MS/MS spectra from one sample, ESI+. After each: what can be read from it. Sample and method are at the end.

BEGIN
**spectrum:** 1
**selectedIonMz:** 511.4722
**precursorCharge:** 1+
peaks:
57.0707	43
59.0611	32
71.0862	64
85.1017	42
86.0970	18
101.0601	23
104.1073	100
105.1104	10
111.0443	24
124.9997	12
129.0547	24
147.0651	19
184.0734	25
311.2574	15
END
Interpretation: By mass alone: 104.1073 C5H14NO+, 71.0862 C5H11+, 57.0707 C4H9+. Commonly read as 104.1073 (choline), though other structures fit. RT 2.6 min.

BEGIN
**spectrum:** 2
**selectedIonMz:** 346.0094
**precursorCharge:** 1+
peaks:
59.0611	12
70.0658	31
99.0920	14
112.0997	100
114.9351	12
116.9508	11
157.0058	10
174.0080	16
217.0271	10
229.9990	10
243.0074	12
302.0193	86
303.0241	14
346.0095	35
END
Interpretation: Likely iron adduct ion: FeC10H14N2O8+. RT 2.7 min.

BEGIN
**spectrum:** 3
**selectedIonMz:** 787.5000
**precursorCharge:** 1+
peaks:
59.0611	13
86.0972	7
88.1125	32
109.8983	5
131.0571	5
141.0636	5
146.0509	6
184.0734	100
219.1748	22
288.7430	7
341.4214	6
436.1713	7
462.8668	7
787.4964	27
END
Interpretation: By mass alone: 88.1125 C5H14N+, 86.0972 C5H12N+, 59.0611 C2H7N2+. RT 2.7 min.

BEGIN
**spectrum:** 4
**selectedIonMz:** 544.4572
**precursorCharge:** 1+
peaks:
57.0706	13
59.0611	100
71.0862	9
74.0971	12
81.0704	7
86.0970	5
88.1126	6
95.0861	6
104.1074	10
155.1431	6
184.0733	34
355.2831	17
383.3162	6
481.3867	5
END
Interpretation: By mass alone: 74.0971 C4H12N+, 59.0611 C2H7N2+, 57.0706 C4H9+. RT 2.7 min.

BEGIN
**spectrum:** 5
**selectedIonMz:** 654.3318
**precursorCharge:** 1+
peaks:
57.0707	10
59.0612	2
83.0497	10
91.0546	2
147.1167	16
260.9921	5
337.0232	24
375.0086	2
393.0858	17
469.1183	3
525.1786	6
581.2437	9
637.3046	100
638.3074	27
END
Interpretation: Tentatively CC(C)(C)c1ccc(OP2(=O)OCC3(CO2)COP(=O)(Oc2ccc(C(C)(C)C)cc2C(C)(C)C)OC3)c(C(C)(C)C)c1 (C33H50O8P2, [M+NH4]+). RT 2.6 min.
Structure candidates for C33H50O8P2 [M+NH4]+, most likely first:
- CC(C)(C)c1ccc(OP2(=O)OCC3(CO2)COP(=O)(Oc2ccc(C(C)(C)C)cc2C(C)(C)C)OC3)c(C(C)(C)C)c1 (0.63)
- not listed (0.37)

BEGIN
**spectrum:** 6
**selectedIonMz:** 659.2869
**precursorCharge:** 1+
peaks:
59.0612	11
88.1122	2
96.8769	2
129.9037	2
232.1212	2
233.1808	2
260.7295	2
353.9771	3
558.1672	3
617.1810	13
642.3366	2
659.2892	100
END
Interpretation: Best ion formula, uncertain: C33H50NaO8P2+. This ion alone may not settle the call. RT 2.6 min.

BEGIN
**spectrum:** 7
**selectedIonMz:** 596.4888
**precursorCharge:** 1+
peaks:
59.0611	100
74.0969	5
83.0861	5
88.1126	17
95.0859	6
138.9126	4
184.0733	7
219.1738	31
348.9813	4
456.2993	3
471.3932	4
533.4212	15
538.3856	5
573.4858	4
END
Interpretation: By mass alone: 95.0859 C7H11+, 88.1126 C5H14N+, 59.0611 C2H7N2+. RT 2.7 min.

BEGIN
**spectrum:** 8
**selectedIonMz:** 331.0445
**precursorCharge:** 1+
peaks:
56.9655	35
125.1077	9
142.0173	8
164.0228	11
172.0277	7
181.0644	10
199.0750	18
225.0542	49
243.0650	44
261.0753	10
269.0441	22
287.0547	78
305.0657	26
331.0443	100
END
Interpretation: Neutral losses: CO2 to 287.0547. By mass alone: 125.1077 C7H13N2+. RT 2.6 min.

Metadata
Organism or sample type: Homo sapiens
Study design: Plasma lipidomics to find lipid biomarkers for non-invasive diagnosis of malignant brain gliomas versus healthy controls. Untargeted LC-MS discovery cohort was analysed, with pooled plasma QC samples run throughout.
Extract: chloroform/methanol (2:1)
Material: plasma
Data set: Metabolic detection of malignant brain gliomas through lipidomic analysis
